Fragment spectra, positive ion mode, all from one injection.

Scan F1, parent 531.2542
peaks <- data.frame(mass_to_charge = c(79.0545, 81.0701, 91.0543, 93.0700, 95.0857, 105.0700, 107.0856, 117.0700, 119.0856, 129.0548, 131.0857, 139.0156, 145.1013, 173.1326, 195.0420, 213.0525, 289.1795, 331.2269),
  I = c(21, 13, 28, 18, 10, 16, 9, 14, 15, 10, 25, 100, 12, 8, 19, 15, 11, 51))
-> Formula candidates: C26H44O7PS+ (100% of fragment height). By mass alone: 131.0857 C10H11+, 119.0856 C9H11+, 117.0700 C9H9+, 105.0700 C8H9+, 93.0700 C7H9+, 91.0543 C7H7+, 81.0701 C6H9+, 79.0545 C6H7+. Possible markers: 91.0543 (benzyl or tropylium). Eluted at 555 s.

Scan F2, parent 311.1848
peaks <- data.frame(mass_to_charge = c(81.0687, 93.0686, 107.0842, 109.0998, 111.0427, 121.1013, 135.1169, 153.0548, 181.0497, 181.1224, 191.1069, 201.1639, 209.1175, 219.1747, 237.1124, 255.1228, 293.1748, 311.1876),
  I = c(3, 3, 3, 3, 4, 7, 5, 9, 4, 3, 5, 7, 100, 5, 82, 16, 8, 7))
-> Ion C17H27O5+, likely [M+H]+ of C17H26O5; structure open. (p = 0.86). Eluted at 555 s.

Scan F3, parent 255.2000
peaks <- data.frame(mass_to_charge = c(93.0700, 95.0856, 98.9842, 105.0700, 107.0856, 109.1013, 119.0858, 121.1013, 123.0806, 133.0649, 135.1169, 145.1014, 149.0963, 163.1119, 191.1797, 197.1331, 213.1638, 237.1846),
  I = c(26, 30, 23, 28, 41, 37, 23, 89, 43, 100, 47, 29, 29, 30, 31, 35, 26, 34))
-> No annotation. Eluted at 558 s.

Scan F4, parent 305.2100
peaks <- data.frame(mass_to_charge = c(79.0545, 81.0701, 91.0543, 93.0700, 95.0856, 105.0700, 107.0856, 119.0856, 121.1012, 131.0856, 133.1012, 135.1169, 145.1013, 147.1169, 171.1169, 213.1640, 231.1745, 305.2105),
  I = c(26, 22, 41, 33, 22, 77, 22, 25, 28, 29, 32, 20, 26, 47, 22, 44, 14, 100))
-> Tentatively the lipid MG 16:4 (C19H30O4, [M+H-H2O]+). (p = 0.64). Eluted at 559 s.

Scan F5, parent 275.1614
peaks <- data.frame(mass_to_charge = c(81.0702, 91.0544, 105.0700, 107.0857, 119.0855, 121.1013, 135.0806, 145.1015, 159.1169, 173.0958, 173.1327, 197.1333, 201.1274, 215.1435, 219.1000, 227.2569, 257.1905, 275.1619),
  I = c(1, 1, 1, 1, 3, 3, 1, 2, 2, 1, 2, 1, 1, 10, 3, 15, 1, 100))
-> Ion C15H24NaO3+, likely [M+Na]+ of C15H24O3; structure open. This scan alone may not settle the call. (p = 0.75). Eluted at 562 s.

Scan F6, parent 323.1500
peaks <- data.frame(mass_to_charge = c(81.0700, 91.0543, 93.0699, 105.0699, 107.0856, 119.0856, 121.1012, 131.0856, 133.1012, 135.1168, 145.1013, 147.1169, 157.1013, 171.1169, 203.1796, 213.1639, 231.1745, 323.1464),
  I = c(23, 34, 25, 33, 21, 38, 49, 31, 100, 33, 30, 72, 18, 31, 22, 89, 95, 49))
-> Ion formula probably C17H23O6+. This scan alone may not settle the call. (p = 0.75). Eluted at 563 s.

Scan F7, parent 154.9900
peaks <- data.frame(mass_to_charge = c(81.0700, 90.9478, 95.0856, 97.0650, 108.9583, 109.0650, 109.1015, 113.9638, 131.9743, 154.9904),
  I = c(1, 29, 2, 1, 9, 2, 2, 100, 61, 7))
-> Probably not a sample metabolite as such: iron adduct ion, FeC4H7N2O+. (p = 0.92). Eluted at 564 s.

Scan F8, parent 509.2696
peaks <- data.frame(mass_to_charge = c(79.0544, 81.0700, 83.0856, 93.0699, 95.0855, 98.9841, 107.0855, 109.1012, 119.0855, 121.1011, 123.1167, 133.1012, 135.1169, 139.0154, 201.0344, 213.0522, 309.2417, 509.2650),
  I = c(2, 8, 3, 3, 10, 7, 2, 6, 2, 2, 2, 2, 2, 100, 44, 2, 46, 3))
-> By mass alone: 109.1012 C8H13+, 95.0855 C7H11+, 81.0700 C6H9+. Eluted at 564 s.

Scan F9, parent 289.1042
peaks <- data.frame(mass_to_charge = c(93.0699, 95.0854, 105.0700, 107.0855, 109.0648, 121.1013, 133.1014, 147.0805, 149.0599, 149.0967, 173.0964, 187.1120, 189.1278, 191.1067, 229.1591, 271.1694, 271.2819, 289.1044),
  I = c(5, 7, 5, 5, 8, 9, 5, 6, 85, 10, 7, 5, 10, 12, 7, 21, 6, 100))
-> Ion C14H18NaO5+, likely [M+Na]+ of C14H18O5; structure open. This ion alone may not settle the call. (p = 0.76). Eluted at 564 s.

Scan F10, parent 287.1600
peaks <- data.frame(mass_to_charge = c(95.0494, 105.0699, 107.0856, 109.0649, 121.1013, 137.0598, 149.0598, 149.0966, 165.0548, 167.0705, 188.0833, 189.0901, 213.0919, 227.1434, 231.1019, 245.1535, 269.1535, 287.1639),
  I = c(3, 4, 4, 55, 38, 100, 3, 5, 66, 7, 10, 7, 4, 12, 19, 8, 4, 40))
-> By mass alone: 121.1013 C9H13+, 109.0649 C7H9O+. Eluted at 565 s.

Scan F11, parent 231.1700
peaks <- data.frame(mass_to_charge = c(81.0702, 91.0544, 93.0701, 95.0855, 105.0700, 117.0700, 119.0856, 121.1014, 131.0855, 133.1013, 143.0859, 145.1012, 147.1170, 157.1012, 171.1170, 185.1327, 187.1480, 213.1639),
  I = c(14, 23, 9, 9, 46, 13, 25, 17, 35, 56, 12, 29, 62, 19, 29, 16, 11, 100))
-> By mass alone: 95.0855 C7H11+, 81.0702 C6H9+. Eluted at 565 s.

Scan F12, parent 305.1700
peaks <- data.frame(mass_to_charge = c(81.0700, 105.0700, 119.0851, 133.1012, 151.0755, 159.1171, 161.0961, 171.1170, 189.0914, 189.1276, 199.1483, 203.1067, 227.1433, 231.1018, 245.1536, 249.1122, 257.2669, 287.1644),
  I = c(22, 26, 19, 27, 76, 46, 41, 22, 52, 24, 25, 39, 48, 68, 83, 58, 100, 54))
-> By mass alone: 171.1170 C13H15+, 159.1171 C12H15+, 133.1012 C10H13+, 119.0851 C9H11+, 105.0700 C8H9+, 81.0700 C6H9+. Eluted at 565 s.

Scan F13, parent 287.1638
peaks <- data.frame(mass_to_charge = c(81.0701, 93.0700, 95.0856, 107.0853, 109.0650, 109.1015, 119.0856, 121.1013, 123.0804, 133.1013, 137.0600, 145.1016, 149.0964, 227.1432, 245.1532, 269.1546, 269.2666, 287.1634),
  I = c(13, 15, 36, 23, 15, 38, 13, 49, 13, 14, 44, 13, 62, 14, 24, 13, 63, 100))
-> Ion formula probably C18H23O3+. (p = 0.88). Eluted at 571 s.

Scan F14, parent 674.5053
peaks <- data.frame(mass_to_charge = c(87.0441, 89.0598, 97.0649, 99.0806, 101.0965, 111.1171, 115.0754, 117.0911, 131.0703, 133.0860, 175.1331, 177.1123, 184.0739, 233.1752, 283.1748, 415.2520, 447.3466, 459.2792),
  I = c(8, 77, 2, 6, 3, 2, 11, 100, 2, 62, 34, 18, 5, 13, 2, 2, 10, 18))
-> Likely PPG (11), CC(O)COC(C)COC(C)COC(C)COC(C)COC(C)COC(C)COC(C)COC(C)COC(C)COC(C)CO or a close isomer (C33H68O12, [M+NH4]+). (p = 0.73). Eluted at 572 s.
Candidates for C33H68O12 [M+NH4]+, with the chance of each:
  PPG (11), CC(O)COC(C)COC(C)COC(C)COC(C)COC(C)COC(C)COC(C)COC(C)COC(C)COC(C)CO 0.48
  other 0.52

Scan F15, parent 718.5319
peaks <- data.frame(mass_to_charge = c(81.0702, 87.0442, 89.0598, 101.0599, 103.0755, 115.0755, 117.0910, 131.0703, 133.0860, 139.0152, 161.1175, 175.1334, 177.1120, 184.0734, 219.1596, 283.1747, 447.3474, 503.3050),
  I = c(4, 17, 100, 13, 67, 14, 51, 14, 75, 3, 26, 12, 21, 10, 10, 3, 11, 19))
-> Ion C35H76NO13+, likely [M+NH4]+ of C35H72O13; structure open. This scan alone may not settle the call. (p = 0.81). Eluted at 573 s.
Candidates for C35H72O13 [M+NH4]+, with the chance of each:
  CC(O)COC(C)COC(C)COC(C)COC(C)COC(C)COC(C)COC(C)COC(C)COC(C)COC(C)COCCO (in silico) 0.10
  CC(CO)OCC(C)OCC(C)OCC(C)OCC(C)OCC(C)OCC(C)OCC(C)OCC(C)OCC(C)OCC(C)OCCO (in silico) 0.04
  other 0.86

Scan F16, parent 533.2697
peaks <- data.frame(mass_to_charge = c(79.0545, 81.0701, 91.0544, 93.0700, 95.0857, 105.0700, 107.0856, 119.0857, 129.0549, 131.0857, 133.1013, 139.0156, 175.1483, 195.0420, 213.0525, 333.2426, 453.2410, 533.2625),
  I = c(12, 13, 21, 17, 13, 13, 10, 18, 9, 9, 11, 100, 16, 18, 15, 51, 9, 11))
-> Formula candidates: C26H46O7PS+ (100% of fragment height). By mass alone: 133.1013 C10H13+, 119.0857 C9H11+, 105.0700 C8H9+, 95.0857 C7H11+, 93.0700 C7H9+, 91.0544 C7H7+, 81.0701 C6H9+, 79.0545 C6H7+. Possible markers: 91.0544 (benzyl or tropylium). Eluted at 573 s.

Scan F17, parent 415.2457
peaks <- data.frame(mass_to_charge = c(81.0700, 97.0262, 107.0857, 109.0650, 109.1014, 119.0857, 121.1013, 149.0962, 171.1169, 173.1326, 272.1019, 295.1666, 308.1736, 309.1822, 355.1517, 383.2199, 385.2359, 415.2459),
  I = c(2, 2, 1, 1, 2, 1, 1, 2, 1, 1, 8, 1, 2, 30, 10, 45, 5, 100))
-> Ion C23H36NaO5+, likely [M+Na]+ of C23H36O5; structure open. (p = 0.75). Eluted at 574 s.

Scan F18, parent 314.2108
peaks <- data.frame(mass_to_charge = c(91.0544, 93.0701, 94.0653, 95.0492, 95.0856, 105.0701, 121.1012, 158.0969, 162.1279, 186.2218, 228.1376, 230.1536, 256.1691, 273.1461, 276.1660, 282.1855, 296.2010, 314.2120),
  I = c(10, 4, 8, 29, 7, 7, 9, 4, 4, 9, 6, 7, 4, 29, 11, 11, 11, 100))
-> Mass differences fit H2O to 296.2010, CH4O to 282.1855. By mass alone: 158.0969 C11H12N+, 121.1012 C9H13+, 105.0701 C8H9+, 95.0856 C7H11+, 95.0492 C6H7O+, 94.0653 C6H8N+, 93.0701 C7H9+, 91.0544 C7H7+. Possible markers: 91.0544 (benzyl or tropylium). Eluted at 574 s.

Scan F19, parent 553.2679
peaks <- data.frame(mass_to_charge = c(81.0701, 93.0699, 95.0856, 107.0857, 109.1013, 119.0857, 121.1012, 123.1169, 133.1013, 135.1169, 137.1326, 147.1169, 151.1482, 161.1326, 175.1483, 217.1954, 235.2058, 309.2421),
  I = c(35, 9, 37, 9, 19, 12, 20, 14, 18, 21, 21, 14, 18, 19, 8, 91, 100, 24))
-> Tentatively the lipid SQMG 16:2 (C25H44O11S, [M+H]+). (p = 0.51). Eluted at 576 s.

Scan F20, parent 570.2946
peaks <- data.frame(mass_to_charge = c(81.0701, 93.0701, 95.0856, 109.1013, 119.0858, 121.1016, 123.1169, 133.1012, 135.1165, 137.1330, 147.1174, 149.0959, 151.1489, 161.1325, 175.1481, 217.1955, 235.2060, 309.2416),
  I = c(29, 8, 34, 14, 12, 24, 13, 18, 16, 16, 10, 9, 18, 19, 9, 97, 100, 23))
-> Ion C25H48NO11S+, likely [M+NH4]+ of C25H44O11S; structure open. (p = 0.86). Eluted at 577 s.

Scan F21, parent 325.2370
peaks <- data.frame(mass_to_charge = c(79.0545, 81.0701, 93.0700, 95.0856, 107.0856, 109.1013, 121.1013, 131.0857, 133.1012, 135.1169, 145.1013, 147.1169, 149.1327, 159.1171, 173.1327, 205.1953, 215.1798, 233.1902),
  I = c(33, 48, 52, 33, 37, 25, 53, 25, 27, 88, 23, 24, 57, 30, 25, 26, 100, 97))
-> Likely the lipid MG 16:3 (C19H32O4, [M+H]+). (p = 0.88). Eluted at 578 s.

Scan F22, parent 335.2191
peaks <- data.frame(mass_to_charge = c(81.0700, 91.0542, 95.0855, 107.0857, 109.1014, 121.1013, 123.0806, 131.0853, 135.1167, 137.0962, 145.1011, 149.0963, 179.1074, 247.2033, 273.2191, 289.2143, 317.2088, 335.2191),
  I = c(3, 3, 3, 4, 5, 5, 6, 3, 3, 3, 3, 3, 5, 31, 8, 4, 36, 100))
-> Ion C18H32NaO4+, likely [M+Na]+ of C18H32O4; structure open. (p = 0.79). Eluted at 579 s.

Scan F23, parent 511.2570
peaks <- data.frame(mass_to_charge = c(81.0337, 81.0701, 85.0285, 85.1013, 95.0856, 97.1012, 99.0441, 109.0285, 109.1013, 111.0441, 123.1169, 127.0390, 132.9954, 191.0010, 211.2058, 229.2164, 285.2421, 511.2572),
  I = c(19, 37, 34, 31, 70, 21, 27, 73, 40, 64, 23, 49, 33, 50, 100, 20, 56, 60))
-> Tentatively the lipid SQMG 14:0 (C23H44O11S, [M+H-H2O]+). (p = 0.50). Eluted at 579 s.

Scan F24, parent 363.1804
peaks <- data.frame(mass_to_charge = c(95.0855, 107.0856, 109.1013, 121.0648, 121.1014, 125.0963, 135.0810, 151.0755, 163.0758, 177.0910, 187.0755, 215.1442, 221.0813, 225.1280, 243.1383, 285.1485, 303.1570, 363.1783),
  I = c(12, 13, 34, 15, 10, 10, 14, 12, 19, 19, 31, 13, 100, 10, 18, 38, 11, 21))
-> Ion C20H27O6+, likely [M+H]+ of C20H26O6; structure open. (p = 0.80). Eluted at 580 s.

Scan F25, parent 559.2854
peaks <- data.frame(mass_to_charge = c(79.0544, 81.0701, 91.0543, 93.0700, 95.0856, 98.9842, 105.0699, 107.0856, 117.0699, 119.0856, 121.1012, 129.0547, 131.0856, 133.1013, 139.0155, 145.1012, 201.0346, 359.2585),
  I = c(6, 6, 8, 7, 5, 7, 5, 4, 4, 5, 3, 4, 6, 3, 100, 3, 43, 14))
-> Ion formula probably C28H48O7PS+. (p = 0.85). Eluted at 581 s.

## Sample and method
Sample origin: Pseudo-nitzschia galaxiae
Mass spectrometer: Q-Exactive
Extract: unfiltered
Material: culture dissolved organic matter
Data set: Pseudonitzschia Metabolomes
Keywords: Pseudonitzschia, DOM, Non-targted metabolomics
